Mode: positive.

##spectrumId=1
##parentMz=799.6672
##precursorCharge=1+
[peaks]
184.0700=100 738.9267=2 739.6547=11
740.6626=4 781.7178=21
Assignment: Tentative composition C46H92N2O6P+. A better scan would help confirm this. RT 1380 s.

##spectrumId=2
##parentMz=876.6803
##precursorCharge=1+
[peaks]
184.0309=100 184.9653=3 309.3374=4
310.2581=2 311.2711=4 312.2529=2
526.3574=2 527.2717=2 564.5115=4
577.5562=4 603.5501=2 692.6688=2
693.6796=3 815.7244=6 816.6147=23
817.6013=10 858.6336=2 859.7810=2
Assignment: Likely the lipid PC O-44:6 (C52H94NO7P, [M+H]+). A better scan would help confirm this. (p = 0.74). RT 1373 s.

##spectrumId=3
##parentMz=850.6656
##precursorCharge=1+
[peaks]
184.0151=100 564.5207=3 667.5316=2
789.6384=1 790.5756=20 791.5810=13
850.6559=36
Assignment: Ion C50H93NO7P+, likely [M+H]+ of C50H92NO7P; structure open. A better scan would help confirm this. (p = 0.73). RT 1377 s.
Fragment ions: 184.0151 C7H7NO3P+

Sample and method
Species: Homo sapiens
Acquired on: LTQ Velos ETD
Material: blood plasma
Clinical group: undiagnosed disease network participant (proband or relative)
Method: LC-MS/MS lipidomics positive mode
Dataset: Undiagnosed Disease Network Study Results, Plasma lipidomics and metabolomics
